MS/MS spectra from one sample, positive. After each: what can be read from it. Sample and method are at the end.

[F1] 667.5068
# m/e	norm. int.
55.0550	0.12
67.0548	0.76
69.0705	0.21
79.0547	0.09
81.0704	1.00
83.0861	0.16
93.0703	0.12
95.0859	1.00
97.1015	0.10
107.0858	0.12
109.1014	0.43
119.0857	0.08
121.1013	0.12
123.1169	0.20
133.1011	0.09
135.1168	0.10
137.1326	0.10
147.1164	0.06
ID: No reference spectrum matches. No confident formula. Small ions: 137.1326 C10H17+, 133.1011 C10H13+, 119.0857 C9H11+, 109.1014 C8H13+, 107.0858 C8H11+, 97.1015 C7H13+, 95.0859 C7H11+, 93.0703 C7H9+, 83.0861 C6H11+, 81.0704 C6H9+, 79.0547 C6H7+, 69.0705 C5H9+, 67.0548 C5H7+. It comes off at 8.5 min.

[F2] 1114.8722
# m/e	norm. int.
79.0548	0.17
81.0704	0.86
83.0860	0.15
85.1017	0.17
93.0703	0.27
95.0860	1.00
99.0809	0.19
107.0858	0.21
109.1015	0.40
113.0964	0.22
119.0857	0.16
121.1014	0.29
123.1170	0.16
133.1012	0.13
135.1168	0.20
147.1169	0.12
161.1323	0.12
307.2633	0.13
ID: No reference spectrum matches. No confident formula. Small ions: 161.1323 C12H17+, 147.1169 C11H15+, 133.1012 C10H13+, 119.0857 C9H11+, 113.0964 C7H13O+, 109.1015 C8H13+, 107.0858 C8H11+, 99.0809 C6H11O+, 95.0860 C7H11+, 93.0703 C7H9+, 85.1017 C6H13+, 83.0860 C6H11+, 81.0704 C6H9+, 79.0548 C6H7+. It comes off at 8.5 min.

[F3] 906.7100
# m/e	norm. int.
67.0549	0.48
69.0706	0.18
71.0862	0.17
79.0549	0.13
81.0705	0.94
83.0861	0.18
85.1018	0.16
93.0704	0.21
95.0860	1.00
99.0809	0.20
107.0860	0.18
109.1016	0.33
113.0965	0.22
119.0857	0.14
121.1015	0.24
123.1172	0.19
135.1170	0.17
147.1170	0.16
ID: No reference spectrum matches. No confident formula. Small ions: 147.1170 C11H15+, 119.0857 C9H11+, 113.0965 C7H13O+, 109.1016 C8H13+, 107.0860 C8H11+, 99.0809 C6H11O+, 95.0860 C7H11+, 93.0704 C7H9+, 85.1018 C6H13+, 83.0861 C6H11+, 81.0705 C6H9+, 79.0549 C6H7+. It comes off at 8.5 min.

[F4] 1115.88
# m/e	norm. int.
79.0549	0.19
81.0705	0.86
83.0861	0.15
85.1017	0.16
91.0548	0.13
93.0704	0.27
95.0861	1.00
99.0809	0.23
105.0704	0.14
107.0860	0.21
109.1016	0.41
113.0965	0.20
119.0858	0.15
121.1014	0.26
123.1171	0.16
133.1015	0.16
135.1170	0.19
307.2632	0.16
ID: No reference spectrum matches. No confident formula. Small ions: 133.1015 C10H13+, 119.0858 C9H11+, 113.0965 C7H13O+, 109.1016 C8H13+, 107.0860 C8H11+, 105.0704 C8H9+, 99.0809 C6H11O+, 95.0861 C7H11+, 93.0704 C7H9+, 91.0548 C7H7+, 85.1017 C6H13+, 83.0861 C6H11+, 81.0705 C6H9+, 79.0549 C6H7+. It comes off at 8.5 min.

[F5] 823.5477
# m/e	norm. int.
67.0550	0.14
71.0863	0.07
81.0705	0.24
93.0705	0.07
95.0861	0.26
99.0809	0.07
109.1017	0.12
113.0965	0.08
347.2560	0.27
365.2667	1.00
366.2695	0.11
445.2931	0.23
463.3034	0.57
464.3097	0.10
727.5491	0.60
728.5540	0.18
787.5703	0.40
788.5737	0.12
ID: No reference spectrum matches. No confident formula. Small ions: 113.0965 C7H13O+, 109.1017 C8H13+, 99.0809 C6H11O+, 95.0861 C7H11+, 93.0705 C7H9+, 81.0705 C6H9+. It comes off at 8.5 min.

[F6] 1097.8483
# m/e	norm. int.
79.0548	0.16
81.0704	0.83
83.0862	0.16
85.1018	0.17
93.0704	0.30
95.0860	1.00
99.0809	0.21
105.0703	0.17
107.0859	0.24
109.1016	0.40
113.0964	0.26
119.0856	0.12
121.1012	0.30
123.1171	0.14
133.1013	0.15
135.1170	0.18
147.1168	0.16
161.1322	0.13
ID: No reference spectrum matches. No confident formula. Small ions: 161.1322 C12H17+, 147.1168 C11H15+, 133.1013 C10H13+, 119.0856 C9H11+, 113.0964 C7H13O+, 109.1016 C8H13+, 107.0859 C8H11+, 105.0703 C8H9+, 99.0809 C6H11O+, 95.0860 C7H11+, 93.0704 C7H9+, 85.1018 C6H13+, 83.0862 C6H11+, 81.0704 C6H9+, 79.0548 C6H7+. It comes off at 8.6 min.

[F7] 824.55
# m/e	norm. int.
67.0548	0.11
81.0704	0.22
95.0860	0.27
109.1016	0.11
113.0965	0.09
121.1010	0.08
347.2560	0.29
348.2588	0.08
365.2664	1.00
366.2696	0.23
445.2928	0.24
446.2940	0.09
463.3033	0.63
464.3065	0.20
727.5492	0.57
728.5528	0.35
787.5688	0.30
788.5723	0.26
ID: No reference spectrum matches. No confident formula. Small ions: 113.0965 C7H13O+, 109.1016 C8H13+, 95.0860 C7H11+, 81.0704 C6H9+, 67.0548 C5H7+. It comes off at 8.6 min.

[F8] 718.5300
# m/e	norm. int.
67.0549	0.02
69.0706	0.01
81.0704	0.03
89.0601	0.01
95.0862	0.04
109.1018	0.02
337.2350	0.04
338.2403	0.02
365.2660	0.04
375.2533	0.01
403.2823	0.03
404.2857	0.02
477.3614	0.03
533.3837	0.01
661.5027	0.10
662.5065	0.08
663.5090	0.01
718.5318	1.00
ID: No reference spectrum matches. No confident formula. Small ions: 109.1018 C8H13+, 95.0862 C7H11+, 89.0601 C4H9O2+, 81.0704 C6H9+, 67.0549 C5H7+. It comes off at 8.6 min.

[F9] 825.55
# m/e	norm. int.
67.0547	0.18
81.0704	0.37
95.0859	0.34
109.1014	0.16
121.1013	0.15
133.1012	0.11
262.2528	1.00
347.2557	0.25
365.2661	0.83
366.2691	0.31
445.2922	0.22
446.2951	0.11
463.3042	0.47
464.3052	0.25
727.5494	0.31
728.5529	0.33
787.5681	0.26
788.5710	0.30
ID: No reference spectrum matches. No confident formula. Small ions: 133.1012 C10H13+, 109.1014 C8H13+, 95.0859 C7H11+, 81.0704 C6H9+, 67.0547 C5H7+. It comes off at 8.6 min.

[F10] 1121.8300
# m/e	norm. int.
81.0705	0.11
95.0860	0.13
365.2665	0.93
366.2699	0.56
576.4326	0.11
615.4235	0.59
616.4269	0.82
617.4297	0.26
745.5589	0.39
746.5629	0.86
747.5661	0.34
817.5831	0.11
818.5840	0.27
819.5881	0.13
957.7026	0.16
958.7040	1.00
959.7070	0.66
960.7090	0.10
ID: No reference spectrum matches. No confident formula. Small ions: 95.0860 C7H11+, 81.0705 C6H9+. It comes off at 8.6 min.

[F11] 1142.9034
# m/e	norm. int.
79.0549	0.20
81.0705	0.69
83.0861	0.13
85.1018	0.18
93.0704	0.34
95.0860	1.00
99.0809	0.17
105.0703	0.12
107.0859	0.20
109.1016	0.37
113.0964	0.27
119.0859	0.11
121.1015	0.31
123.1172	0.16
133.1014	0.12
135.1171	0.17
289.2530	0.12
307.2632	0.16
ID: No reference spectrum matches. No confident formula. Small ions: 133.1014 C10H13+, 119.0859 C9H11+, 113.0964 C7H13O+, 109.1016 C8H13+, 107.0859 C8H11+, 105.0703 C8H9+, 99.0809 C6H11O+, 95.0860 C7H11+, 93.0704 C7H9+, 85.1018 C6H13+, 83.0861 C6H11+, 81.0705 C6H9+, 79.0549 C6H7+. It comes off at 8.6 min.

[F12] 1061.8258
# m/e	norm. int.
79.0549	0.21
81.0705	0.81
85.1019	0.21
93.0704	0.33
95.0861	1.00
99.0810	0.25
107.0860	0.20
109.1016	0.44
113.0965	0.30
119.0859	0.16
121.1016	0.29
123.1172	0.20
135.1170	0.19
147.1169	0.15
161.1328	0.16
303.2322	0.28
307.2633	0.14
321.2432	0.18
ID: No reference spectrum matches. No confident formula. Small ions: 161.1328 C12H17+, 147.1169 C11H15+, 119.0859 C9H11+, 113.0965 C7H13O+, 109.1016 C8H13+, 107.0860 C8H11+, 99.0810 C6H11O+, 95.0861 C7H11+, 93.0704 C7H9+, 85.1019 C6H13+, 81.0705 C6H9+, 79.0549 C6H7+. It comes off at 8.6 min.

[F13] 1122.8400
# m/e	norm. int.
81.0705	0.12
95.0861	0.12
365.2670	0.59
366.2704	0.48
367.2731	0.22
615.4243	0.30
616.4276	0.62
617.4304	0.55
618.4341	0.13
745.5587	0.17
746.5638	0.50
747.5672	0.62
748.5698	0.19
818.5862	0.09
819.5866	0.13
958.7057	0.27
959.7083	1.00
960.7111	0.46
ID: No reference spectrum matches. No confident formula. Small ions: 95.0861 C7H11+, 81.0705 C6H9+. It comes off at 8.6 min.

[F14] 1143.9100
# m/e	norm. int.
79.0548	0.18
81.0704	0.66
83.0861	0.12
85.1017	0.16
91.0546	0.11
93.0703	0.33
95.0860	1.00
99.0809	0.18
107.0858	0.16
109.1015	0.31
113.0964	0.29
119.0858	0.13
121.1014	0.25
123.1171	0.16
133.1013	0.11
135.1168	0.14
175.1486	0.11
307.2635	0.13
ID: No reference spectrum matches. No confident formula. Small ions: 133.1013 C10H13+, 119.0858 C9H11+, 113.0964 C7H13O+, 109.1015 C8H13+, 107.0858 C8H11+, 99.0809 C6H11O+, 95.0860 C7H11+, 93.0703 C7H9+, 91.0546 C7H7+, 85.1017 C6H13+, 83.0861 C6H11+, 81.0704 C6H9+, 79.0548 C6H7+. It comes off at 8.6 min.

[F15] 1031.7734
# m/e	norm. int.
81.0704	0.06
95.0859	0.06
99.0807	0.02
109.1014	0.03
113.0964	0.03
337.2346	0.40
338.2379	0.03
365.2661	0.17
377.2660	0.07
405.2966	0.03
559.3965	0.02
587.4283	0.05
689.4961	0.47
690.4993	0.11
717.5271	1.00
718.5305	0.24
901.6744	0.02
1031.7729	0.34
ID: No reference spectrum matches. No confident formula. Small ions: 95.0859 C7H11+, 81.0704 C6H9+. It comes off at 8.6 min.

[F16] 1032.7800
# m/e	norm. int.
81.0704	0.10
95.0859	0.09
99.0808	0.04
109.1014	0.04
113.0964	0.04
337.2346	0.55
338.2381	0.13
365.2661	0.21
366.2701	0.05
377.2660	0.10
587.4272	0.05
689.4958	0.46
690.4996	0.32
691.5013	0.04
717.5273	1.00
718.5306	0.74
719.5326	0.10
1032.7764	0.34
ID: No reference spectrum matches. No confident formula. Small ions: 95.0859 C7H11+, 81.0704 C6H9+. It comes off at 8.6 min.

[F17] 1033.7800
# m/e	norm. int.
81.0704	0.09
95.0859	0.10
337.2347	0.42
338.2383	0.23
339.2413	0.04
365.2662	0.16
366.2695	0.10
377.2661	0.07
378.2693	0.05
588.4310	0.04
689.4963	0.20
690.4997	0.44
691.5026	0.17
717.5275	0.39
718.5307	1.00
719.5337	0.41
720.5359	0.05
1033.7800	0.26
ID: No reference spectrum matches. No confident formula. Small ions: 95.0859 C7H11+, 81.0704 C6H9+. It comes off at 8.6 min.

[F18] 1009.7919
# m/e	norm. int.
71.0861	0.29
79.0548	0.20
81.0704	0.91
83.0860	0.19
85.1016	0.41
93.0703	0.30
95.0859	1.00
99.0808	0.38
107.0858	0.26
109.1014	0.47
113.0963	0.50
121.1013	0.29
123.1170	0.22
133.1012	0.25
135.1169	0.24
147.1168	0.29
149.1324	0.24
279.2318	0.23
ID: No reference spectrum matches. No confident formula. Small ions: 149.1324 C11H17+, 147.1168 C11H15+, 133.1012 C10H13+, 113.0963 C7H13O+, 109.1014 C8H13+, 107.0858 C8H11+, 99.0808 C6H11O+, 95.0859 C7H11+, 93.0703 C7H9+, 85.1016 C6H13+, 83.0860 C6H11+, 81.0704 C6H9+, 79.0548 C6H7+, 71.0861 C5H11+. It comes off at 8.6 min.

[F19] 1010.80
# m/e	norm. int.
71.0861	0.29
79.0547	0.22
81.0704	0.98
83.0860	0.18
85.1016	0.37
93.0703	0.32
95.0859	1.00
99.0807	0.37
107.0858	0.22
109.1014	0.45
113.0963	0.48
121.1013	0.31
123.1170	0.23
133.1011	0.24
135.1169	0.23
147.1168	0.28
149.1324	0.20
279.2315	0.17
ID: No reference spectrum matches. No confident formula. Small ions: 149.1324 C11H17+, 147.1168 C11H15+, 133.1011 C10H13+, 113.0963 C7H13O+, 109.1014 C8H13+, 107.0858 C8H11+, 99.0807 C6H11O+, 95.0859 C7H11+, 93.0703 C7H9+, 85.1016 C6H13+, 83.0860 C6H11+, 81.0704 C6H9+, 79.0547 C6H7+, 71.0861 C5H11+. It comes off at 8.6 min.

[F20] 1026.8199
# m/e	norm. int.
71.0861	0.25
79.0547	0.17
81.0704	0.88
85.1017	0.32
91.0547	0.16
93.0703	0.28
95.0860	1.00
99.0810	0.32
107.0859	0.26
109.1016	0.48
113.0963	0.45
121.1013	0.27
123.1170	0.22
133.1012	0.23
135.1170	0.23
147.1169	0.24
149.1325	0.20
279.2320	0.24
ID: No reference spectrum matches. No confident formula. Small ions: 149.1325 C11H17+, 147.1169 C11H15+, 133.1012 C10H13+, 113.0963 C7H13O+, 109.1016 C8H13+, 107.0859 C8H11+, 99.0810 C6H11O+, 95.0860 C7H11+, 93.0703 C7H9+, 91.0547 C7H7+, 85.1017 C6H13+, 81.0704 C6H9+, 79.0547 C6H7+, 71.0861 C5H11+. Possible markers: 91.0547 (benzyl or tropylium). It comes off at 8.6 min.

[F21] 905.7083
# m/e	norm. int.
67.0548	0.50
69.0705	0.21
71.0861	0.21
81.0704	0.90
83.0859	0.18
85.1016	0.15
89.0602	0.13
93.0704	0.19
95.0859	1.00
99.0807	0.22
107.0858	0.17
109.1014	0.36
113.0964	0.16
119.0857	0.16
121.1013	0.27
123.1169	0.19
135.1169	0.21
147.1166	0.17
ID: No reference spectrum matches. No confident formula. Small ions: 147.1166 C11H15+, 119.0857 C9H11+, 113.0964 C7H13O+, 109.1014 C8H13+, 107.0858 C8H11+, 99.0807 C6H11O+, 95.0859 C7H11+, 93.0704 C7H9+, 89.0602 C4H9O2+, 85.1016 C6H13+, 83.0859 C6H11+, 81.0704 C6H9+, 71.0861 C5H11+, 69.0705 C5H9+, 67.0548 C5H7+. It comes off at 8.6 min.

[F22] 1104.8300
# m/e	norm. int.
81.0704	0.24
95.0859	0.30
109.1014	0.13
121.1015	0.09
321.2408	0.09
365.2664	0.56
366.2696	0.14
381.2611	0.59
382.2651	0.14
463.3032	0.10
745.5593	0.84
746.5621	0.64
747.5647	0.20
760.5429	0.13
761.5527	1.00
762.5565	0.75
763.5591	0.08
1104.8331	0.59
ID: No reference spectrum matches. No confident formula. Small ions: 109.1014 C8H13+, 95.0859 C7H11+, 81.0704 C6H9+. It comes off at 8.7 min.

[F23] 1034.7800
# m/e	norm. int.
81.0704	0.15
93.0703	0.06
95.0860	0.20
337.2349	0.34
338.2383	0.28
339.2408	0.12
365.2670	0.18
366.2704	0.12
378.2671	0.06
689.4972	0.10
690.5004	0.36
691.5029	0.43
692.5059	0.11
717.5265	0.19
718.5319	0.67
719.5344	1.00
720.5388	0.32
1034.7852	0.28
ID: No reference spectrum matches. No confident formula. Small ions: 95.0860 C7H11+, 93.0703 C7H9+, 81.0704 C6H9+. It comes off at 8.7 min.

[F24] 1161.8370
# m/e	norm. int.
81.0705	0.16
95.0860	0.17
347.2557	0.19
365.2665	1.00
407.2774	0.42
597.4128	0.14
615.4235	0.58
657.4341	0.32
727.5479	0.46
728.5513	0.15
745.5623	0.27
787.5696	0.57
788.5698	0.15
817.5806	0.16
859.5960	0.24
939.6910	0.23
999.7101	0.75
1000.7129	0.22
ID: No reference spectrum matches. No confident formula. Small ions: 95.0860 C7H11+, 81.0705 C6H9+. It comes off at 8.7 min.

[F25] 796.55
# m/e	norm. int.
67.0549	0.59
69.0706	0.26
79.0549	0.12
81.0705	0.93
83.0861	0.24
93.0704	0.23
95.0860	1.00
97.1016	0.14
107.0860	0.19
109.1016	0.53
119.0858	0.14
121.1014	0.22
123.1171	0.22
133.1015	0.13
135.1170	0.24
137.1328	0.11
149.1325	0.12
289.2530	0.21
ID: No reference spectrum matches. No confident formula. Small ions: 149.1325 C11H17+, 137.1328 C10H17+, 133.1015 C10H13+, 119.0858 C9H11+, 109.1016 C8H13+, 107.0860 C8H11+, 97.1016 C7H13+, 95.0860 C7H11+, 93.0704 C7H9+, 83.0861 C6H11+, 81.0705 C6H9+, 79.0549 C6H7+. It comes off at 8.7 min.

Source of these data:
Sample origin: Euphorbiaceae
Mass spectrometer: Q-Exactive Plus
Preparation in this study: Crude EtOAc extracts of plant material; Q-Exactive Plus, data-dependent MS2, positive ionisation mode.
Extract: ethyl acetate
Method: Q-Exactive Plus, ddMS2, positive mode
Material: plant crude extract
Setting: New Caledonia
Data set: New Caledonian Euphorbiaceae part1
Keywords: euphorbiaceae, new-caledonia
